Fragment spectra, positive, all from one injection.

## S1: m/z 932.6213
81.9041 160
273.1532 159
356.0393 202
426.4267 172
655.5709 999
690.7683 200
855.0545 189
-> Tentative composition C49H91NO13P+.

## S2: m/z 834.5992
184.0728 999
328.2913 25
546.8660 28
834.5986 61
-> C48H85NO8P+; most likely C48H84NO8P as [M+H]+. No structure assigned. Likely class: Glycerophospholipids. Confidence 0.88.
Peak assignments: 834.5986 = C48H85NO8P+ precursor; 184.0728 = C5H15NO4P+

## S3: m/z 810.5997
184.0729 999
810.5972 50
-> C46H85NO8P+; most likely C46H84NO8P as [M+H]+. No structure assigned. This scan alone may not settle the call. Confidence 0.81.
Peak assignments: 810.5972 = C46H85NO8P+ precursor; 184.0729 = C5H15NO4P+

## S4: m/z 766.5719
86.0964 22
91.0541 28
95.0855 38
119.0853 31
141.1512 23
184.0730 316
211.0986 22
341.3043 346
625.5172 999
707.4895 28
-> Tentative composition C44H81NO7P+. This scan alone may not settle the call. Confidence 0.83.
Peak assignments: 341.3043 = C21H41O3+; 184.0730 = C5H15NO4P+

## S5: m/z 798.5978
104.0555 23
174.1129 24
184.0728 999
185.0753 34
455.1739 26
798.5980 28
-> Tentative composition C45H85NO8P+. Confidence 0.81.
Peak assignments: 798.5980 = C45H85NO8P+ precursor; 184.0728 = C5H15NO4P+

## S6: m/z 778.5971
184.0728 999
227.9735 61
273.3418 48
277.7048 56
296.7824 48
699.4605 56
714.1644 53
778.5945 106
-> Likely the lipid PS O-36:0 (C42H84NO9P, [M+H]+). Confidence 0.72.
Peak assignments: 778.5945 = C42H85NO9P+ precursor; 184.0728 = C5H15NO4P+

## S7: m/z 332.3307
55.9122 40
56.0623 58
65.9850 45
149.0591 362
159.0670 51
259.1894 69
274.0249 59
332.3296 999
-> Tentative composition C23H42N+.

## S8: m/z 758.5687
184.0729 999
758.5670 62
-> C42H81NO8P+; most likely C42H80NO8P as [M+H]+. No structure assigned. Likely class: Glycerophospholipids. This scan alone may not settle the call. Confidence 0.93.
Peak assignments: 758.5670 = C42H81NO8P+ precursor; 184.0729 = C5H15NO4P+

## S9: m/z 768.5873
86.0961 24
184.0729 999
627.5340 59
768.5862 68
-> C44H83NO7P+; most likely C44H82NO7P as [M+H]+. No structure assigned. Likely class: Glycerophospholipids. Confidence 0.84.
Peak assignments: 768.5862 = C44H83NO7P+ precursor; 627.5340 = C41H71O4+ (C3H12NO3P lost); 184.0729 = C5H15NO4P+

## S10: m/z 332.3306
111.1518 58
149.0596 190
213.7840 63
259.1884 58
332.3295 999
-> Tentative composition C23H42N+.

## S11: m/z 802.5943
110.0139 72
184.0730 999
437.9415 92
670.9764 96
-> Likely the lipid PC 36:2;O (C44H84NO9P, [M+H]+). Confidence 0.81.
Peak assignments: 184.0730 = C5H15NO4P+

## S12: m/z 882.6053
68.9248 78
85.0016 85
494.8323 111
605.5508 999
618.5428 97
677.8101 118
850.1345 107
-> Tentative composition C45H89NO13P+. Confidence 0.79.
Peak assignments: 618.5428 = C39H72NO4+

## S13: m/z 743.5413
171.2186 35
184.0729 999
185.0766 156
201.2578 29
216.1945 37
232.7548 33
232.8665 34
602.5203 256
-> Tentative composition C41H77NO8P+. The selected precursor is its M+1 isotope peak. Confidence 0.76.

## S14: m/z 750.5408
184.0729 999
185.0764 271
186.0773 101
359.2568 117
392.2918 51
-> Tentative composition C43H77NO7P+. Likely class: Glycerophospholipids. Confidence 0.82.
Peak assignments: 359.2568 = C23H35O3+; 184.0729 = C5H15NO4P+

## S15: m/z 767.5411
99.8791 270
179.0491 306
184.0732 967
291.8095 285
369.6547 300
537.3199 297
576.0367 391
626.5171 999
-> Composition C43H77NO8P+; not identified further. Likely class: Glycerophospholipids. The selected precursor is its M+1 isotope peak. Confidence 0.96.

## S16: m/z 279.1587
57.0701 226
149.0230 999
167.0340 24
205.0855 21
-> Tentatively Dibutyl phthalate, CCCCOC(=O)c1ccccc1C(=O)OCCCC or a related isomer (C16H22O4, [M+H]+). Likely class: Benzene and substituted derivatives. Confidence 0.52.
Peak assignments: 149.0230 = C8H5O3+ (C8H18O lost); 57.0701 = C4H9+
Structure candidates for C16H22O4 [M+H]+, most likely first: 52% Dibutyl phthalate, CCCCOC(=O)c1ccccc1C(=O)OCCCC; 15% Diisobutyl phthalate, CC(C)COC(=O)c1ccccc1C(=O)OCC(C)C; 33% none of these

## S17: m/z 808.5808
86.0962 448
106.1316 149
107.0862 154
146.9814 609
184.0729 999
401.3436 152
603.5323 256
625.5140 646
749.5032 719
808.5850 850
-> Tentative composition C44H84NNaO8P+. Likely class: Glycerophospholipids. Confidence 0.77.
Peak assignments: 808.5850 = C44H84NNaO8P+ precursor; 749.5032 = C41H75NaO8P+ (C3H9N lost); 146.9814 = C2H5NaO4P+; 107.0862 = C8H11+; 86.0962 = C5H12N+

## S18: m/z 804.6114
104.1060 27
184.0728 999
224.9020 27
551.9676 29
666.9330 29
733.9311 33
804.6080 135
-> Tentatively the lipid PC 36:1;O (C44H86NO9P, [M+H]+). Confidence 0.51.
Peak assignments: 804.6080 = C44H87NO9P+ precursor; 184.0728 = C5H15NO4P+

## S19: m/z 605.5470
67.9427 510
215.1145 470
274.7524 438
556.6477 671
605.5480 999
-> Likely inorganic or metal-containing ion. Confidence 0.65.

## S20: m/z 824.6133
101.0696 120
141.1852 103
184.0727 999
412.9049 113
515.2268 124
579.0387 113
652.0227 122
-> Tentative composition C47H87NO8P+. Confidence 0.80.
Peak assignments: 184.0727 = C5H15NO4P+

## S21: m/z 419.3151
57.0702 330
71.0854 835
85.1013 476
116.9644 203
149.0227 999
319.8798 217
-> Ranked ion formulas (unconfirmed): C26H43O4+ (score 0.85, explains 78%). If right, neutral C26H42O4, [M+H]+. If C26H43O4+: assigned ions: 149.0227 C8H5O3+, 85.1013 C6H13+, 71.0854 C5H11+, 57.0702 C4H9+.

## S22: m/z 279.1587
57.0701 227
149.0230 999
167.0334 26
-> Tentatively Dibutyl phthalate, CCCCOC(=O)c1ccccc1C(=O)OCCCC or a related isomer (C16H22O4, [M+H]+). Likely class: Benzene and substituted derivatives. Confidence 0.55.
Peak assignments: 149.0230 = C8H5O3+ (C8H18O lost); 57.0701 = C4H9+
Structure candidates for C16H22O4 [M+H]+, most likely first: 55% Dibutyl phthalate, CCCCOC(=O)c1ccccc1C(=O)OCCCC; 11% Diisobutyl phthalate, CC(C)COC(=O)c1ccccc1C(=O)OCC(C)C; 34% none of these

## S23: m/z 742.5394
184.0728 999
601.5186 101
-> Tentative composition C41H77NO8P+. Likely class: Glycerophospholipids. Confidence 0.72.
Peak assignments: 601.5186 = C39H69O4+ (C2H8NO4P lost); 184.0728 = C5H15NO4P+

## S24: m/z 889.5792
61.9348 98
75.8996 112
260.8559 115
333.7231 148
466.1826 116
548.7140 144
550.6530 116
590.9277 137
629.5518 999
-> Tentative composition C47H86O13P+. This ion alone may not settle the call.

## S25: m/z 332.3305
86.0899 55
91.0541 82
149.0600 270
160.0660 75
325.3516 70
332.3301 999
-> Tentative composition C23H42N+.

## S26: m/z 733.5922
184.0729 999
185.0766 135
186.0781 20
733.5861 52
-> Likely the lipid PC O-33:1 (C41H82NO7P, [M+H]+). The selected precursor is its M+1 isotope peak. Confidence 0.88.

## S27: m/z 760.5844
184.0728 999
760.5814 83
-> C42H83NO8P+; most likely C42H82NO8P as [M+H]+. No structure assigned. Likely class: Glycerophospholipids. This scan alone may not settle the call. Confidence 0.88.
Peak assignments: 760.5814 = C42H83NO8P+ precursor; 184.0728 = C5H15NO4P+

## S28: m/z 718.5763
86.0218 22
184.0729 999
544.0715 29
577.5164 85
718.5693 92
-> Likely the lipid PC O-32:1 (C40H80NO7P, [M+H]+). Confidence 0.81.
Peak assignments: 718.5693 = C40H81NO7P+ precursor; 577.5164 = C37H69O4+ (C3H12NO3P lost); 184.0729 = C5H15NO4P+

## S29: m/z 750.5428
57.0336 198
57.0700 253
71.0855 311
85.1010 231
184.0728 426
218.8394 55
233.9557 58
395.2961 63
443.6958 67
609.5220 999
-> Tentative composition C43H77NO7P+. Likely class: Glycerophospholipids. This scan alone may not settle the call. Confidence 0.87.
Peak assignments: 609.5220 = C41H69O3+ (C2H8NO4P lost); 184.0728 = C5H15NO4P+; 85.1010 = C6H13+; 71.0855 = C5H11+; 57.0700 = C4H9+; 57.0336 = C3H5O+

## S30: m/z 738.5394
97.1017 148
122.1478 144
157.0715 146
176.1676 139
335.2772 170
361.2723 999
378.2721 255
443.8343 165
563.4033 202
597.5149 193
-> Tentative composition C42H77NO7P+. Confidence 0.73.
Peak assignments: 563.4033 = C30H60O7P+ (C12H17N lost); 361.2723 = C23H37O3+; 97.1017 = C7H13+

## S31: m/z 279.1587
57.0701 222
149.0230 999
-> Tentatively Dibutyl phthalate, CCCCOC(=O)c1ccccc1C(=O)OCCCC or a related isomer (C16H22O4, [M+H]+). Likely class: Benzene and substituted derivatives. Confidence 0.55.
Peak assignments: 149.0230 = C8H5O3+ (C8H18O lost); 57.0701 = C4H9+
Structure candidates for C16H22O4 [M+H]+, most likely first: 55% Dibutyl phthalate, CCCCOC(=O)c1ccccc1C(=O)OCCCC; 11% Diisobutyl phthalate, CC(C)COC(=O)c1ccccc1C(=O)OCC(C)C; 34% none of these

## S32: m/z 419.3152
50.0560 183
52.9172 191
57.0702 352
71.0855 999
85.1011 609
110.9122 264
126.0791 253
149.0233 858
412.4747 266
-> Ranked ion formulas (unconfirmed): C26H43O4+ (score 0.71, explains 58%). If right, neutral C26H42O4, [M+H]+. If C26H43O4+: assigned ions: 149.0233 C8H5O3+, 85.1011 C6H13+, 71.0855 C5H11+, 57.0702 C4H9+.

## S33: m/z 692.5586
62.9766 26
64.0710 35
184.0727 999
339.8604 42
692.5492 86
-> C38H79NO7P+; most likely C38H78NO7P as [M+H]+. No structure assigned. Likely class: Glycerophospholipids. Confidence 0.89.
Peak assignments: 692.5492 = C38H79NO7P+ precursor; 184.0727 = C5H15NO4P+

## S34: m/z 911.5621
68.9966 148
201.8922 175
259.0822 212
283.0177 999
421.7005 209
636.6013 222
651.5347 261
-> Likely the lipid PI 38:3 (C47H85O13P, [M+Na]+). Confidence 0.80.
Peak assignments: 651.5347 = C43H71O4+; 283.0177 = C6H13NaO9P+; 68.9966 = C3HO2+

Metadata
Organism or sample type: Homo sapiens
Acquired on: Thermo Q Exactive Orbitrap
Strain: CWR22res
Material: prostate cancer cells
Genotype: empty vector control
Extract: butanol-methanol 1:1
This injection: chromatography: Reversed phase; Acquity CSH C18 (100 x 2.1mm, 1.7um); condition: CWR22res_EV
Study: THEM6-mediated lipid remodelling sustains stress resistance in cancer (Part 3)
